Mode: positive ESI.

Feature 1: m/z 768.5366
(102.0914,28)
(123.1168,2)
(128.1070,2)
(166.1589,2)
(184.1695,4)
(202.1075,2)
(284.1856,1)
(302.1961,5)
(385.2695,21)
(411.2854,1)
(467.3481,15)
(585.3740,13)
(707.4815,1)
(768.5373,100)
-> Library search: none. No confident formula. Low-mass fragments fit 166.1589 C11H20N+, 123.1168 C9H15+. Observed at 607 s.

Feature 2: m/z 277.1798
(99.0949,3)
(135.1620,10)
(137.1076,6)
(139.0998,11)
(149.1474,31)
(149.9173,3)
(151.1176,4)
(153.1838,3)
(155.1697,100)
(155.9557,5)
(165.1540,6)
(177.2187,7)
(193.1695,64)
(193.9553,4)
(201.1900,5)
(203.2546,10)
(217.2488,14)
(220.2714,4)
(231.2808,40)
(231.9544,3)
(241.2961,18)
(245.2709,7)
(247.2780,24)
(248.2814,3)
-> Tentative composition C17H25O3+. A better scan would help confirm this. Some main peaks are unassigned, so the spectrum may be mixed. Observed at 609 s.

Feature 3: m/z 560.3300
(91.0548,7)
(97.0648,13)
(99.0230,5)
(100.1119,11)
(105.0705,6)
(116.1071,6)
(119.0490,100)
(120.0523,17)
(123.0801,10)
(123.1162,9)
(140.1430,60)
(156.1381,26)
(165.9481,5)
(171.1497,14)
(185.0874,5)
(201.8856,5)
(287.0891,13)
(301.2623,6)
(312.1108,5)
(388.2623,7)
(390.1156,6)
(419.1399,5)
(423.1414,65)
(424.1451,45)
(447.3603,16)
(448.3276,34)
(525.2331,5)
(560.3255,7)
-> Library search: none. No confident formula. Low-mass fragments fit 171.1497 C9H19N2O+, 140.1430 C9H18N+, 123.1162 C9H15+, 100.1119 C6H14N+, 91.0548 C7H7+. Observed at 610 s.

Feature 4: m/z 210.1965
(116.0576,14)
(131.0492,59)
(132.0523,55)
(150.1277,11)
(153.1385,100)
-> Ion formula C12H24N3+; adduct and structure open. A better scan would help confirm this. Observed at 612 s.

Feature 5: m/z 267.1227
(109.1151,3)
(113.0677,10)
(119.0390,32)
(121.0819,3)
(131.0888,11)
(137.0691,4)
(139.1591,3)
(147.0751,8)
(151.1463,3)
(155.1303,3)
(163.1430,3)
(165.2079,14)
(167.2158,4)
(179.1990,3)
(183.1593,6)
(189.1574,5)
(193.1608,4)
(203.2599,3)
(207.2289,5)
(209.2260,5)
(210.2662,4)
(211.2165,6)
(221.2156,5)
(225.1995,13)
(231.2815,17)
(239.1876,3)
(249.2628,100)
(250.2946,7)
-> Tentative composition C14H19O5+. A better scan would help confirm this. Some main peaks are unassigned, so the spectrum may be mixed. Observed at 614 s.

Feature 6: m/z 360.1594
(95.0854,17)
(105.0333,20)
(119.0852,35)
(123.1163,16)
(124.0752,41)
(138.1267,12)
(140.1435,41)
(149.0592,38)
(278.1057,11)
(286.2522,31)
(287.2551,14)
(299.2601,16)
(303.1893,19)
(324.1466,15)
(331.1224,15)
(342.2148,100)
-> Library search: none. No confident formula. Low-mass fragments fit 140.1435 C9H18N+, 123.1163 C9H15+, 119.0852 C9H11+, 95.0854 C7H11+. Observed at 617 s.

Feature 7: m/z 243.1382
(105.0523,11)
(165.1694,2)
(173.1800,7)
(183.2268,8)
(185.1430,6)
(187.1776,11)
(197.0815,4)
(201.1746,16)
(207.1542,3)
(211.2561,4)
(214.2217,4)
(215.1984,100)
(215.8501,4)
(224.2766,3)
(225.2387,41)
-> Tentative composition C16H19O2+. A better scan would help confirm this. Some main peaks are unassigned, so the spectrum may be mixed. Observed at 623 s.

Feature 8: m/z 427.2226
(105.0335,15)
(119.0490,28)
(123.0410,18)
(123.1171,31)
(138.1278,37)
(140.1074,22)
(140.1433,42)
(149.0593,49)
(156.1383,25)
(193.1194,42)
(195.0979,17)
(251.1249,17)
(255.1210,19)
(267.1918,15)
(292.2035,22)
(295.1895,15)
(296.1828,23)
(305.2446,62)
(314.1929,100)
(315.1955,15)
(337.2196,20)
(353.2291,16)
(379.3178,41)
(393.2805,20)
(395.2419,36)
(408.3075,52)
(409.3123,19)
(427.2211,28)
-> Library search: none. No confident formula. Low-mass fragments fit 140.1433 C9H18N+, 140.1074 C8H14NO+, 138.1278 C9H16N+, 123.1171 C9H15+. Observed at 624 s.

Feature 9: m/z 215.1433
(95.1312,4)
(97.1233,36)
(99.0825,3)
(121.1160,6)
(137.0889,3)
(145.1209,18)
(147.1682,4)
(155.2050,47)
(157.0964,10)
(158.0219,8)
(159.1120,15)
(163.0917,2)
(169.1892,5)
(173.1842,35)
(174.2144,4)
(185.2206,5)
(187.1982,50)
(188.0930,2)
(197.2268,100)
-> Ion formula C15H19O+; adduct and structure open. A better scan would help confirm this. Some main peaks are unassigned, so the spectrum may be mixed. Observed at 626 s.

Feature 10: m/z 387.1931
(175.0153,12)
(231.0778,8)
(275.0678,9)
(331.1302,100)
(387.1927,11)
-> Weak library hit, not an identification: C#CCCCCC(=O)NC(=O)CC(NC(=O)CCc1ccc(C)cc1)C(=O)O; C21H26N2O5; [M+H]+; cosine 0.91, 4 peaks. Tentative formulas, best first: C19H32O6P+ 0.14. Precursor loses C4H8 to 331.1302. Observed at 630 s.

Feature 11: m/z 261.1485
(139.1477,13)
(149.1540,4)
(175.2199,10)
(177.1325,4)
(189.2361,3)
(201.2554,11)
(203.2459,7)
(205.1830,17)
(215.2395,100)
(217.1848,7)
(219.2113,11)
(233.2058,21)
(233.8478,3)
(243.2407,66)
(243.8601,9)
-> Ion formula C16H21O3+; adduct and structure open. A better scan would help confirm this. Some main peaks are unassigned, so the spectrum may be mixed. Observed at 633 s.

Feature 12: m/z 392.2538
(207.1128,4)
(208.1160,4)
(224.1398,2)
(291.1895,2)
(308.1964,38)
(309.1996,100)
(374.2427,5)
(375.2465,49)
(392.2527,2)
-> Tentative composition C21H34N3O4+. A better scan would help confirm this. Some main peaks are unassigned, so the spectrum may be mixed. Observed at 651 s.

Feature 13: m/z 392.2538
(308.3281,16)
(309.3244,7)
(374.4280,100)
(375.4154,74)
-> Ion formula C21H34N3O4+; adduct and structure open. A better scan would help confirm this. Some main peaks are unassigned, so the spectrum may be mixed. Observed at 651 s.

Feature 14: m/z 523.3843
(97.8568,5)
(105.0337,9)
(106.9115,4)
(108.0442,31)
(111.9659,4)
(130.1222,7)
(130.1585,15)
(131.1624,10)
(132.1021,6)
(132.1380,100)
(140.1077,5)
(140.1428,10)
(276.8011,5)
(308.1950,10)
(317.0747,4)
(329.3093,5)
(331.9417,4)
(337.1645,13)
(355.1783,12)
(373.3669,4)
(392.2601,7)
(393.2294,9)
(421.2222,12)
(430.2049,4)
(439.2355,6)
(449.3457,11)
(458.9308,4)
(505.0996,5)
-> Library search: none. No confident formula. Low-mass fragments fit 140.1428 C9H18N+, 140.1077 C8H14NO+, 132.1380 C7H18NO+, 130.1585 C8H20N+. Observed at 654 s.

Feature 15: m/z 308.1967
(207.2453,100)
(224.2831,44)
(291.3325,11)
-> Tentative composition C16H26N3O3+. Some main peaks are unassigned, so the spectrum may be mixed. Observed at 660 s.

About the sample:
Species: Homo sapiens
Instrument: LTQ Orbitrap Velos
Treatment: mock infection
Time: 48 h
Method: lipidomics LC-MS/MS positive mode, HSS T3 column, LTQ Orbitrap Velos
Material: primary human airway epithelial cells
Project: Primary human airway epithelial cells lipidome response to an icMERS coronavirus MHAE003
